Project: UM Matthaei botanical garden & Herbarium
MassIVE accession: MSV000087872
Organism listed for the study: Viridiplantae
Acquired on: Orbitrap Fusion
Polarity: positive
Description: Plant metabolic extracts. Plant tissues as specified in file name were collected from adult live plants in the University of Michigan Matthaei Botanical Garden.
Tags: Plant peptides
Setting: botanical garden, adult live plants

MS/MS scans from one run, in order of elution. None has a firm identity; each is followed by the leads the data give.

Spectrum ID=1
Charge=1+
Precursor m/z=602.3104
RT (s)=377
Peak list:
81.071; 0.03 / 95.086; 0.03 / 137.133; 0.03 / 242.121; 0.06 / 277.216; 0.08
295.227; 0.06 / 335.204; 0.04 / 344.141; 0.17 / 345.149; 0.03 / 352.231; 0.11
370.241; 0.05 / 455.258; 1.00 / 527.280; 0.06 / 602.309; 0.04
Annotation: Tentative composition C28H48N3O9S+. Class: Carboxylic acids and derivatives. This ion alone may not settle the call.
Annotated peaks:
  242.121 = C12H20NO2S+
  277.216 = C18H29O2+
  295.227 = C18H31O3+
  344.141 = C15H24N2O5S+•
  352.231 = C20H34NO2S+
  370.241 = C20H36NO3S+
  455.258 = C23H39N2O5S+ loss of C5H9NO4
  527.280 = C26H43N2O7S+ loss of C2H5NO2
  602.309 = C28H48N3O9S+ precursor

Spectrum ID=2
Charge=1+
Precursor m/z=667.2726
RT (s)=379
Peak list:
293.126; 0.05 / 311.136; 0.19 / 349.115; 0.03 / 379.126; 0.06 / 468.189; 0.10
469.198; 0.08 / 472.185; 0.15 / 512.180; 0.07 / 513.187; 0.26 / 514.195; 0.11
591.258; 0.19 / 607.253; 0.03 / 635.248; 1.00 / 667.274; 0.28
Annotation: Likely formula C35H40N4O8 ([M+Na]+, ion C35H40N4NaO8+). Class: Tetrapyrroles and derivatives.
Structure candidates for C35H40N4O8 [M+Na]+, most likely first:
  C=CC1=C(C)C(Cc2[nH]c(C3c4[nH]c(Cc5[nH]c(C=O)c(C)c5CCO)c(C)c4C(=O)C3C(=O)OC)c(CCC(=O)O)c2C)NC1=O 25%
  other 75%
Annotated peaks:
  468.189 = C26H27N3NaO4+ loss of C9H13NO4
  472.185 = C25H27N3NaO5+ loss of C10H13NO3
  512.180 = C27H27N3NaO6+ loss of C8H13NO2
  514.195 = C27H29N3NaO6+ loss of C8H11NO2
  591.258 = C33H36N4NaO5+ loss of C2H4O3
  635.248 = C34H36N4NaO7+ loss of CH4O
  667.274 = C35H40N4NaO8+ precursor

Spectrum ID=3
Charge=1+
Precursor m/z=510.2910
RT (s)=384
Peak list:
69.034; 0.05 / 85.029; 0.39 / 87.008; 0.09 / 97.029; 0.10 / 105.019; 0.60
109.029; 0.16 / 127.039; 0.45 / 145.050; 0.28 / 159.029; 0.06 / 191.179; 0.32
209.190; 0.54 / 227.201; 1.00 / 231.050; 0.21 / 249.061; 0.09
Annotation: Tentative composition C23H44NO11+. This ion alone may not settle the call.
Annotated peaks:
  69.034 = C4H5O+
  85.029 = C4H5O2+
  87.008 = C3H3O3+
  97.029 = C5H5O2+
  105.019 = C3H5O4+
  109.029 = C6H5O2+
  127.039 = C6H7O3+
  145.050 = C6H9O4+
  159.029 = C6H7O5+
  191.179 = C14H23+
  209.190 = C14H25O+
  227.201 = C14H27O2+
  231.050 = C9H11O7+
  249.061 = C9H13O8+

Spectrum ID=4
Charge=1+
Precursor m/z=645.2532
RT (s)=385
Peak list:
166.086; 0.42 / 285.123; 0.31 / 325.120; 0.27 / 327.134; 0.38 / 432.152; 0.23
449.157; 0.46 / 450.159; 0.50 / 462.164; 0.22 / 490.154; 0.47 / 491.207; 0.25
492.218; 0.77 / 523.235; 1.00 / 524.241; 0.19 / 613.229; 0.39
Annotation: The ion is C33H41O13+. This scan alone may not settle the call.

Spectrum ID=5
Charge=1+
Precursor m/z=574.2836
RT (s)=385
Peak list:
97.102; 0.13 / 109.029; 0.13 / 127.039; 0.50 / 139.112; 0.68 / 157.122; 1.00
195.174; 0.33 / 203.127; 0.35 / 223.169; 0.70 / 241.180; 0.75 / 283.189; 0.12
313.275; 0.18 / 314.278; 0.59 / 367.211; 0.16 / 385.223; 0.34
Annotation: Tentative composition C27H44NO12+.
Annotated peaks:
  97.102 = C7H13+
  109.029 = C6H5O2+
  127.039 = C6H7O3+
  139.112 = C9H15O+
  157.122 = C9H17O2+
  195.174 = C13H23O+
  203.127 = C10H19O4+
  223.169 = C14H23O2+
  241.180 = C14H25O3+
  313.275 = C19H37O3+
  367.211 = C20H31O6+
  385.223 = C20H33O7+ loss of C7H11NO5

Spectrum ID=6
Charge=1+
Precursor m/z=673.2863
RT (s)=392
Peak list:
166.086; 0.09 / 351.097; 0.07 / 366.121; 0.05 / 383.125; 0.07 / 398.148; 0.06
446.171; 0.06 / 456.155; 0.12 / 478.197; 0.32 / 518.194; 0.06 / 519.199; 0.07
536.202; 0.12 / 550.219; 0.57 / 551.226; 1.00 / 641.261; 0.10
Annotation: Likely formula C36H40N4O9 ([M+H]+, ion C36H41N4O9+). Class: Tetrapyrroles and derivatives.
Annotated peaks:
  166.086 = C9H12NO2+
  351.097 = C19H15N2O5+
  383.125 = C20H19N2O6+
  446.171 = C25H24N3O5+
  456.155 = C26H22N3O5+
  478.197 = C26H28N3O6+ loss of C10H13NO3
  536.202 = C28H30N3O8+ loss of C8H11NO
  550.219 = C29H32N3O8+ loss of C7H9NO
  641.261 = C35H37N4O8+ loss of CH4O

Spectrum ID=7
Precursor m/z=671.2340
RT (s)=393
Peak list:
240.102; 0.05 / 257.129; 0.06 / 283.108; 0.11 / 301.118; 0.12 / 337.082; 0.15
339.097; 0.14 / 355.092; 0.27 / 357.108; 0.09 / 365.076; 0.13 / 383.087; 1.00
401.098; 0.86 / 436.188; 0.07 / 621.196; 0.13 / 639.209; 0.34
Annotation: Tentative composition C35H35N4O10+. This ion alone may not settle the call.
Annotated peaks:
  240.102 = C15H14NO2+
  257.129 = C15H17N2O2+
  283.108 = C16H15N2O3+
  301.118 = C16H17N2O4+
  337.082 = C18H13N2O5+
  339.097 = C18H15N2O5+
  355.092 = C18H15N2O6+
  357.108 = C18H17N2O6+
  365.076 = C19H13N2O6+
  383.087 = C19H15N2O7+
  401.098 = C19H17N2O8+
  436.188 = C24H26N3O5+
  639.209 = C34H31N4O9+ loss of CH4O

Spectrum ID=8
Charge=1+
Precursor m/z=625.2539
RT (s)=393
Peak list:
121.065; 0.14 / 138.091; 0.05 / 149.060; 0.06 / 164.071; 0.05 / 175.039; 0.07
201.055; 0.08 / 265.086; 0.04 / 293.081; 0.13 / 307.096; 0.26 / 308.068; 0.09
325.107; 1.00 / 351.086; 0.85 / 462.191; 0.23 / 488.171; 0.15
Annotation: Likely Grossamide or its isomer, COc1cc(C2Oc3c(OC)cc(C=CC(=O)NCCc4ccc(O)cc4)cc3C2C(=O)NCCc2ccc(O)cc2)ccc1O or a close isomer (C36H36N2O8, [M+H]+). Class: 2-arylbenzofuran flavonoids.
Structure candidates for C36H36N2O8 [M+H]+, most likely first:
  Grossamide or its isomer, COc1cc(C2Oc3c(OC)cc(C=CC(=O)NCCc4ccc(O)cc4)cc3C2C(=O)NCCc2ccc(O)cc2)ccc1O 37%
  COc1cc(C=C(C(=O)NCCc2ccc(O)cc2)C(=Cc2ccc(O)c(OC)c2)C(=O)NCCc2ccc(O)cc2)ccc1O 5%
  COc1cc(O)cc(C2Oc3c(OC)cc(C=CC(=O)NCCc4ccc(O)cc4)cc3C2C(=O)NCCc2ccc(O)cc2)c1 3%
  other 55%
Annotated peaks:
  121.065 = C8H9O+
  138.091 = C8H12NO+
  149.060 = C9H9O2+
  164.071 = C9H10NO2+
  175.039 = C10H7O3+
  201.055 = C12H9O3+
  265.086 = C17H13O3+
  293.081 = C18H13O4+
  307.096 = C19H15O4+
  325.107 = C19H17O5+
  351.086 = C20H15O6+
  462.191 = C27H28NO6+ loss of C9H9NO2
  488.171 = C28H26NO7+ loss of C8H11NO

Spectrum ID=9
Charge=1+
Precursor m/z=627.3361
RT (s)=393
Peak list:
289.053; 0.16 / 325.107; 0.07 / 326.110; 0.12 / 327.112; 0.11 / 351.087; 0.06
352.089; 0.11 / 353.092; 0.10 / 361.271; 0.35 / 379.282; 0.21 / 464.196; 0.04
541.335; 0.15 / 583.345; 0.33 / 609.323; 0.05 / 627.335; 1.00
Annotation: Likely formula C30H52O12 ([M+Na]+, ion C30H52NaO12+). This scan alone may not settle the call.
Annotated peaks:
  289.053 = C9H14NaO9+
  325.107 = C19H17O5+
  361.271 = C21H38NaO3+
  379.282 = C21H40NaO4+
  541.335 = C27H50NaO9+ loss of C3H2O3
  583.345 = C29H52NaO10+ loss of CO2
  627.335 = C30H52NaO12+ precursor

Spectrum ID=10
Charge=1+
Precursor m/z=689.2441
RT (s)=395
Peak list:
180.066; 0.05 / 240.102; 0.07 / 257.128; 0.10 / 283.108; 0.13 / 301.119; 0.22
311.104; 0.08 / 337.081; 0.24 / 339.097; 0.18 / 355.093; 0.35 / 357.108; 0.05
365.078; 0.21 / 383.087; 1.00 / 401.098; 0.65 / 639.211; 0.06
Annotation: Likely formula C35H36N4O11 ([M+H]+, ion C35H37N4O11+). Class: Tetrapyrroles and derivatives.
Annotated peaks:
  180.066 = C9H10NO3+
  240.102 = C15H14NO2+
  283.108 = C16H15N2O3+
  301.119 = C16H17N2O4+
  311.104 = C17H15N2O4+
  337.081 = C18H13N2O5+
  339.097 = C18H15N2O5+
  355.093 = C18H15N2O6+
  357.108 = C18H17N2O6+
  365.078 = C19H13N2O6+
  383.087 = C19H15N2O7+
  401.098 = C19H17N2O8+
  639.211 = C34H31N4O9+ loss of CH6O2

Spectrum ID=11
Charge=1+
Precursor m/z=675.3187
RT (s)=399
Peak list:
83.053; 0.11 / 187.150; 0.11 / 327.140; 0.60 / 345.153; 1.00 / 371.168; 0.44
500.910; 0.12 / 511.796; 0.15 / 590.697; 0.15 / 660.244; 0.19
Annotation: Tentative composition C30H52NaO15+. Class: Saccharolipids.
Annotated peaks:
  345.153 = C14H26NaO8+
  371.168 = C16H28NaO8+

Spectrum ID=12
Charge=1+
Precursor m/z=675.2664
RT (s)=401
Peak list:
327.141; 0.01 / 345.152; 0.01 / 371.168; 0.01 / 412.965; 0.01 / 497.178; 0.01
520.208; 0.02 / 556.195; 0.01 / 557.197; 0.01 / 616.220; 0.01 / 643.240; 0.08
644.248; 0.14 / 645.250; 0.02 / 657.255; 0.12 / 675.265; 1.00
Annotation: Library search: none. Tentative formulas, best first: C33H41F2N4O7S+ (79% of fragment height); C35H39N4O10+ (79% of fragment height). The first would be C33H40F2N4O7S as [M+H]+. If C33H41F2N4O7S+: fragment formulas: 657.255 C33H39F2N4O6S+, 643.240 C32H37F2N4O6S+, 616.220 C32H36F2NO7S+. Precursor loses CH4O to 643.240.

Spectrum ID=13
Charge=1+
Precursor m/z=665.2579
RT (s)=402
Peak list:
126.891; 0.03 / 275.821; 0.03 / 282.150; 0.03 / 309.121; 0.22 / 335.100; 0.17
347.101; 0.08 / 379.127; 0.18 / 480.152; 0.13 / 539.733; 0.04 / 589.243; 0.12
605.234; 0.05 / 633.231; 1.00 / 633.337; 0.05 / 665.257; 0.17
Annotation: [M+Na]+ of C35H38N4O8; best candidate, uncertain: Ep-PxB-6, C=CC1=C(C)C(=Cc2[nH]c(C3c4[nH]c(Cc5[nH]c(C=O)c(C)c5CCO)c(C)c4C(=O)C3C(=O)OC)c(CCC(=O)O)c2C)NC1=O. Class: Tetrapyrroles and derivatives.
Structure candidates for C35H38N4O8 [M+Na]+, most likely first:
  Ep-PxB-6, C=CC1=C(C)C(=Cc2[nH]c(C3c4[nH]c(Cc5[nH]c(C=O)c(C)c5CCO)c(C)c4C(=O)C3C(=O)OC)c(CCC(=O)O)c2C)NC1=O 60%
  other 40%
Annotated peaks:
  309.121 = C16H18N2NaO3+
  347.101 = C18H16N2NaO4+
  379.127 = C19H20N2NaO5+
  480.152 = C26H23N3NaO5+ loss of C9H15NO3
  633.231 = C34H34N4NaO7+ loss of CH4O
  665.257 = C35H38N4NaO8+ precursor

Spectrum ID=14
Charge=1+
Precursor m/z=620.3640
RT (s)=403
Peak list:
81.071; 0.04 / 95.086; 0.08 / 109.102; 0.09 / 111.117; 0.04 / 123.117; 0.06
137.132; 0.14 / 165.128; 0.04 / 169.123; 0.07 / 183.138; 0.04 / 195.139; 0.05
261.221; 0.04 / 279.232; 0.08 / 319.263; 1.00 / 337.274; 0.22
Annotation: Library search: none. Tentative formulas, best first: C30H54NO12+ (76% of fragment height). If C30H54NO12+: assigned ions: 337.274 C21H37O3+, 319.263 C21H35O2+, 279.232 C18H31O2+, 195.139 C12H19O2+, 169.123 C10H17O2+, 137.132 C10H17+, 123.117 C9H15+, 109.102 C8H13+, 95.086 C7H11+, 81.071 C6H9+.

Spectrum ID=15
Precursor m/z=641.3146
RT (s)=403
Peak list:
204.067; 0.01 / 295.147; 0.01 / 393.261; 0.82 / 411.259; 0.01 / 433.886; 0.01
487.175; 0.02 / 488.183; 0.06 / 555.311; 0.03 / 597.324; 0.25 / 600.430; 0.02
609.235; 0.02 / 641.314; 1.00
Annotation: Tentative composition C32H49O13+. This scan alone may not settle the call.

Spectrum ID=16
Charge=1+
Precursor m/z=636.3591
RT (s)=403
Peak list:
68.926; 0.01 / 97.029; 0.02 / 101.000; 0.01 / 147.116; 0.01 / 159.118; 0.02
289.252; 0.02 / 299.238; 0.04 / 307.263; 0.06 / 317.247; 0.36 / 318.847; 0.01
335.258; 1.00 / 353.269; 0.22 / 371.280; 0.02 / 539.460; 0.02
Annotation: Likely formula C30H50O13 ([M+NH4]+, ion C30H54NO13+).
Annotated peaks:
  299.238 = C21H31O+
  307.263 = C20H35O2+
  317.247 = C21H33O2+
  335.258 = C21H35O3+
  353.269 = C21H37O4+

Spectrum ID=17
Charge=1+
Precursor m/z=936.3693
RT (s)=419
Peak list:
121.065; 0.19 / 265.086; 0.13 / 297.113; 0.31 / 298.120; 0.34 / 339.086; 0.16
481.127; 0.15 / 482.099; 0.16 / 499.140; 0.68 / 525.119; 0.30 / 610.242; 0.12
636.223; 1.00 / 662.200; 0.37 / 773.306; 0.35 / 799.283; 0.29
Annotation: Tentatively COc1cc(C2Oc3c(OC)cc(C=C(Oc4ccc(C=CC(=O)NCCc5ccc(O)cc5)cc4OC)C(=O)NCCc4ccc(O)cc4)cc3C2C(=O)NCCc2ccc(O)cc2)ccc1O or a related isomer (C54H53N3O12, [M+H]+).
Structure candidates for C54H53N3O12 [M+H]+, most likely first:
  COc1cc(C2Oc3c(OC)cc(C=C(Oc4ccc(C=CC(=O)NCCc5ccc(O)cc5)cc4OC)C(=O)NCCc4ccc(O)cc4)cc3C2C(=O)NCCc2ccc(O)cc2)ccc1O 38%
  COc1cc(C=C(Oc2cc3c(cc2OC)C=C(C(=O)NCCc2ccc(O)cc2)C(C(=O)NCCc2ccc(O)cc2)C3c2ccc(O)c(OC)c2)C(=O)NCCc2ccc(O)cc2)ccc1O 18%
  other 44%
Annotated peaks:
  121.065 = C8H9O+
  265.086 = C17H13O3+
  297.113 = C18H17O4+
  298.120 = C16H16N3O3+
  339.086 = C19H15O6+
  482.099 = C26H16N3O7+
  499.140 = C29H23O8+
  525.119 = C30H21O9+
  636.223 = C37H34NO9+
  662.200 = C33H32N3O12+
  773.306 = C45H45N2O10+ loss of C9H9NO2

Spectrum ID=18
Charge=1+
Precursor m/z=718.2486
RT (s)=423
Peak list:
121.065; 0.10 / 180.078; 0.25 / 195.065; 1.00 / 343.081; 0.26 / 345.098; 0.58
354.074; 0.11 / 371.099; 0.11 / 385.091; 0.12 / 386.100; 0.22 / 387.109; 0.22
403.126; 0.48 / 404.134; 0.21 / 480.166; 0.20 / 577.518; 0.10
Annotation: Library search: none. Tentative formulas, best first: C38H40NO13+ (96% of fragment height). Fragments with one fitting formula: 121.065 C8H9O+.

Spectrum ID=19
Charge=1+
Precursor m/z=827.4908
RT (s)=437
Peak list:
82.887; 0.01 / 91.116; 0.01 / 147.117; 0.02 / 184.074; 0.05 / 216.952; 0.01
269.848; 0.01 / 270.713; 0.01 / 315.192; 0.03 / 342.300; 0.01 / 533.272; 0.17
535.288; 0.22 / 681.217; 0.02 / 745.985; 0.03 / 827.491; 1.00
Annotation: Tentative composition C45H72NaO12+.
Structure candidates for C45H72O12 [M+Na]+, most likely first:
  CCC=CCC1C(=O)C=CC1CCCCCCCC(=O)OCC(COC1OC(CO)C(O)C(O)C1O)OC(=O)CCCCCCCC1C=CC(=O)C1CCCCC (in silico) 13%
  other 87%
Annotated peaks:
  147.117 = C11H15+
  184.074 = C9H12O4+•
  533.272 = C27H42NaO9+
  535.288 = C27H44NaO9+
  827.491 = C45H72NaO12+ precursor

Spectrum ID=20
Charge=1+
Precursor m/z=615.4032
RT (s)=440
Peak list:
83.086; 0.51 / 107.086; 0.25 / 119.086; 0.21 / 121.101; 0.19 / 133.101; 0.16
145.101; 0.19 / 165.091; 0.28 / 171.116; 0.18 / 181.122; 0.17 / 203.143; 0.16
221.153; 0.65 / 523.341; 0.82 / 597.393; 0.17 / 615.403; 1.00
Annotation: Tentative composition C40H55O5+.
Annotated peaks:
  83.086 = C6H11+
  107.086 = C8H11+
  119.086 = C9H11+
  121.101 = C9H13+
  133.101 = C10H13+
  145.101 = C11H13+
  165.091 = C10H13O2+
  171.116 = C13H15+
  181.122 = C11H17O2+
  203.143 = C14H19O+
  221.153 = C14H21O2+
  523.341 = C33H47O5+ loss of C7H8
  597.393 = C40H53O4+ loss of H2O
  615.403 = C40H55O5+ precursor

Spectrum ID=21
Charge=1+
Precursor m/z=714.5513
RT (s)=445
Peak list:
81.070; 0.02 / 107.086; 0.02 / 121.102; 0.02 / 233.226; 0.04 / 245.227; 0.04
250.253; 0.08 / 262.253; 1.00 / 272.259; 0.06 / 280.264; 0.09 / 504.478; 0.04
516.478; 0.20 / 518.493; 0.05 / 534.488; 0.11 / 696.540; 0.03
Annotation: Tentatively the lipid HexCer 34:2;O3 (C40H75NO9, [M+H]+).
Annotated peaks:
  233.226 = C17H29+
  245.227 = C18H29+
  250.253 = C17H32N+
  262.253 = C18H32N+
  272.259 = C16H34NO2+
  280.264 = C18H34NO+
  516.478 = C34H62NO2+ loss of C6H14O7
  518.493 = C34H64NO2+ loss of C6H12O7
  534.488 = C34H64NO3+ loss of C6H12O6

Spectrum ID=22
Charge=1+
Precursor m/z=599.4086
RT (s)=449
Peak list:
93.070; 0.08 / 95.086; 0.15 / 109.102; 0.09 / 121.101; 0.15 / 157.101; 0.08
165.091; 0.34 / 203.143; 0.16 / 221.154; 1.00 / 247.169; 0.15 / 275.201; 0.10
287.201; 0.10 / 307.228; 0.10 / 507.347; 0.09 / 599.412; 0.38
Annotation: Tentative composition C40H55O4+.
Annotated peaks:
  93.070 = C7H9+
  95.086 = C7H11+
  109.102 = C8H13+
  121.101 = C9H13+
  157.101 = C12H13+
  165.091 = C10H13O2+
  203.143 = C14H19O+
  221.154 = C14H21O2+
  247.169 = C16H23O2+
  275.201 = C18H27O2+
  287.201 = C19H27O2+
  307.228 = C19H31O3+
  507.347 = C33H47O4+ loss of C7H8
  599.412 = C40H55O4+ precursor

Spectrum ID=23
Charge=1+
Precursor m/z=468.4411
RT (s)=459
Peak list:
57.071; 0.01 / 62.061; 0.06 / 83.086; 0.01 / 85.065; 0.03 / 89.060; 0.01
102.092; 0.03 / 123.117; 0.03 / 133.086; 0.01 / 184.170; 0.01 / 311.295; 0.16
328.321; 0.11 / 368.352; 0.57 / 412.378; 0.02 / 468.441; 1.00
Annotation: Likely CCCCCCCCCCCCCCCCCC(=O)OCCN1C(C)(C)CC(O)CC1(C)C or a close isomer (C29H57NO3, [M+H]+). Class: Fatty Acyls.
Structure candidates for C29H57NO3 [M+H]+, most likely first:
  CCCCCCCCCCCCCCCCCC(=O)OCCN1C(C)(C)CC(O)CC1(C)C 71%
  other 29%
Annotated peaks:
  62.061 = C2H8NO+
  85.065 = C5H9O+
  102.092 = C5H12NO+
  123.117 = C9H15+
  311.295 = C20H39O2+ loss of C9H19NO
  328.321 = C20H42NO2+ loss of C9H16O
  368.352 = C23H46NO2+ loss of C6H12O
  468.441 = C29H58NO3+ precursor

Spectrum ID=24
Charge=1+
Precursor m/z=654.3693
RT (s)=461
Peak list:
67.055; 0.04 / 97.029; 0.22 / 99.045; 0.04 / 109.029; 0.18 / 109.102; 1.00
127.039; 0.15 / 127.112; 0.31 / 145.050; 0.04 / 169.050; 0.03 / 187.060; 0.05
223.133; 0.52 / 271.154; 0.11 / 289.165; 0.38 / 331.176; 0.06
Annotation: Tentatively CCC(C)CCCC(=O)OC1C(OC2(CO)OC(COC(C)=O)C(O)C2O)OC(CO)C(O)C1OC(=O)CCCC(C)CC or a related isomer (C30H52O14, [M+NH4]+). Class: Saccharolipids.
Structure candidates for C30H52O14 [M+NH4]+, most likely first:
  CCC(C)CCCC(=O)OC1C(OC2(CO)OC(COC(C)=O)C(O)C2O)OC(CO)C(O)C1OC(=O)CCCC(C)CC 13%
  other 87%
Annotated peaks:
  67.055 = C5H7+
  97.029 = C5H5O2+
  109.029 = C6H5O2+
  109.102 = C8H13+
  127.039 = C6H7O3+
  127.112 = C8H15O+
  187.060 = C8H11O5+
  223.133 = C13H19O3+
  271.154 = C14H23O5+
  289.165 = C14H25O6+
  331.176 = C16H27O7+

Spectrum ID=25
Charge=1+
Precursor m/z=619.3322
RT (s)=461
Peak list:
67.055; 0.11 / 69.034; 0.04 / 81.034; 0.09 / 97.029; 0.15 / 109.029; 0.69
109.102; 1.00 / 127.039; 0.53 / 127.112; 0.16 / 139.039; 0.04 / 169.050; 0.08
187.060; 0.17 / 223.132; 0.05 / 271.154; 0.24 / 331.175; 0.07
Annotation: Tentatively CCC(C)CCCC(=O)OC1C(OC2(CO)OC(COC(C)=O)C(O)C2O)OC(CO)C(O)C1OC(=O)CCCC(C)CC or a related isomer (C30H52O14, [M+H-H2O]+). Class: Saccharolipids.
Annotated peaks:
  67.055 = C5H7+
  81.034 = C5H5O+
  97.029 = C5H5O2+
  109.029 = C6H5O2+
  109.102 = C8H13+
  127.039 = C6H7O3+
  127.112 = C8H15O+
  169.050 = C8H9O4+
  187.060 = C8H11O5+
  223.132 = C13H19O3+
  271.154 = C14H23O5+
  331.175 = C16H27O7+

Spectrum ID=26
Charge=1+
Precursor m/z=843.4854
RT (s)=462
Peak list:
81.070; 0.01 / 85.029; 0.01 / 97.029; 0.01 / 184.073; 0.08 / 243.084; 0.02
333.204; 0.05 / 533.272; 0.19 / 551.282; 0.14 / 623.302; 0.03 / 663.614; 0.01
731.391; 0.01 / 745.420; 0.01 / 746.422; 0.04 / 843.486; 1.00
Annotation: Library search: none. No formula scored well. Fragments with one fitting formula: 97.029 C5H5O2+, 85.029 C4H5O2+, 81.070 C6H9+.

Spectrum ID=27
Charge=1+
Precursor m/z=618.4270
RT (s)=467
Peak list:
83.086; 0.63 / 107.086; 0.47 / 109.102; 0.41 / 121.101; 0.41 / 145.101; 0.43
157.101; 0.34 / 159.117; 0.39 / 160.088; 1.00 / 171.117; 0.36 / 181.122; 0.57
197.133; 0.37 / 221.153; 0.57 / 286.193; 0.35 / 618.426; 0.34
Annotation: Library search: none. Tentative formulas, best first: C36H61NO5P+ (96% of fragment height). Fragments with one fitting formula: 171.117 C13H15+, 159.117 C12H15+, 157.101 C12H13+, 145.101 C11H13+, 121.101 C9H13+, 109.102 C8H13+, 107.086 C8H11+, 83.086 C6H11+.

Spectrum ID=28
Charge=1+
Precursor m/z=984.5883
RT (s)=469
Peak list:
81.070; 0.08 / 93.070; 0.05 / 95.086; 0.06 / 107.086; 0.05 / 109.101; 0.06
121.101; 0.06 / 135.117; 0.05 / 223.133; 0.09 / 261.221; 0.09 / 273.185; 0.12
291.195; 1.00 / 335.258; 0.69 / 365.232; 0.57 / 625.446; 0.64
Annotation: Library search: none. No formula scored well. Fragments with one fitting formula: 121.101 C9H13+, 109.101 C8H13+, 95.086 C7H11+, 81.070 C6H9+.

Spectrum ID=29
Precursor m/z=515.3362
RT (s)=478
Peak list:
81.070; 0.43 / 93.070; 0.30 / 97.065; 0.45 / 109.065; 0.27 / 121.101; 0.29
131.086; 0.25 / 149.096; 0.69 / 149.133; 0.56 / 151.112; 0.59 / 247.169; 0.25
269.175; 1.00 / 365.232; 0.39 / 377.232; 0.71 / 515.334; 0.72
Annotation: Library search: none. No formula scored well. Fragments with one fitting formula: 151.112 C10H15O+, 149.133 C11H17+, 149.096 C10H13O+, 131.086 C10H11+, 121.101 C9H13+, 109.065 C7H9O+, 97.065 C6H9O+, 93.070 C7H9+, 81.070 C6H9+.
